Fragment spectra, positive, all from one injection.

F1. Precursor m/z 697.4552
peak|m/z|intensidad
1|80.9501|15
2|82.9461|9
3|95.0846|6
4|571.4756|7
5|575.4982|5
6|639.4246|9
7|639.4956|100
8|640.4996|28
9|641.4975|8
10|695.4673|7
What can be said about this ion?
Ion formula probably C37H69NaO8P+. The selected precursor is its M+2 isotope peak. RT 11.6 min.

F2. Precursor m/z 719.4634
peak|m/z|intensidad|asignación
1|148.9969|100|C2H7NaO4P+
2|465.2394|7|
3|571.4719|18|
4|572.4766|10|
5|575.5043|24|C37H67O4+
6|593.4549|57|
7|594.4567|19|
8|595.4652|8|C37H64NaO4+
9|597.4857|14|C37H66NaO4+
10|719.4615|64|C39H69NaO8P+ precursor
Identity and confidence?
Likely formula C39H69O8P ([M+Na]+, ion C39H69NaO8P+). (p = 0.92). RT 10.7 min.
Candidates for C39H69O8P [M+Na]+, with the chance of each: CCC=CCC=CCC=CCCCCCCCC(=O)OC(COC(=O)CCCCCCCC=CCCCCCC)COP(=O)(O)OCC (0.30); CCC=CCC=CCC=CCCCCCCCCCC(=O)OC(COC(=O)CCCCCCCC=CCCCC)COP(=O)(O)OCC (0.04); CCC=CCC=CCC=CCCCCCCCC(=O)OCC(COP(=O)(O)OCC)OC(=O)CCCCCCCC=CCCCCCC (in silico) (0.04); none of these (0.62)

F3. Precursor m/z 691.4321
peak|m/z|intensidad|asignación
1|148.9987|46|
2|170.9756|12|
3|273.1784|7|
4|437.2036|12|C21H35NaO6P+
5|441.2311|16|
6|463.2221|10|C23H37NaO6P+
7|547.4736|30|C35H63O4+
8|569.4594|21|
9|570.4509|9|
10|691.4279|100|C37H65NaO8P+ precursor
Identity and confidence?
Ion formula probably C37H65NaO8P+. (p = 0.64). RT 12.8 min.
Candidates for C37H65O8P [M+Na]+, with the chance of each: CCC=CCC=CCC=CCCCCCC(=O)OC(COC(=O)CCCCCCCC=CCCCCCC)COP(=O)(O)OCC (0.39); CCC=CCC=CCC=CCC=CCCCCC(=O)OC(COC(=O)CCCCCCCCCCCCC)COP(=O)(O)OCC (0.16); none of these (0.45)

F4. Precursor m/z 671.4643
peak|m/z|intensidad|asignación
1|109.1015|10|C8H13+
2|121.1001|7|C9H13+
3|135.1174|10|C10H15+
4|183.0441|9|C12H7O2+
5|285.2438|13|
6|545.4575|100|C35H61O4+
7|546.4593|48|
8|573.4864|8|C37H65O4+ loss of H3PO4
9|574.4923|8|
10|575.5007|15|C37H67O4+ loss of HO4P
What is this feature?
[M+H]+ of C37H67O8P; a weak lead is CCC=CCC=CCC=CCCCCCCCC(=O)OC(COC(=O)CCCCCCCCCCCCC)COP(=O)(O)OCC or something close to it. (p = 0.53). RT 10.4 min.
Candidates for C37H67O8P [M+H]+, with the chance of each: CCC=CCC=CCC=CCCCCCCCC(=O)OC(COC(=O)CCCCCCCCCCCCC)COP(=O)(O)OCC (0.32); CCC=CCC=CCC=CCCCCCC(=O)OC(COC(=O)CCCCCCCCCCCCCCC)COP(=O)(O)OCC (0.05); none of these (0.63)

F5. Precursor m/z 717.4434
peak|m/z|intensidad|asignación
1|148.9945|8|
2|170.9767|7|
3|226.9502|5|
4|299.1985|16|
5|441.2328|13|C21H39NaO6P+
6|463.2179|11|C23H37NaO6P+
7|464.2305|7|
8|593.4560|10|C37H62NaO4+
9|715.4237|8|
10|717.4421|100|C39H67NaO8P+ precursor
Best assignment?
Ion formula probably C39H67NaO8P+. (p = 0.63). RT 12.7 min.

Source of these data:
Source given for the study: food metagenome
MS platform: maXis
Material: food
Extract: ethanol-water
Method: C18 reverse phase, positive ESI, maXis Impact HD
Data set: GFOP - Food - Plate1-26;28
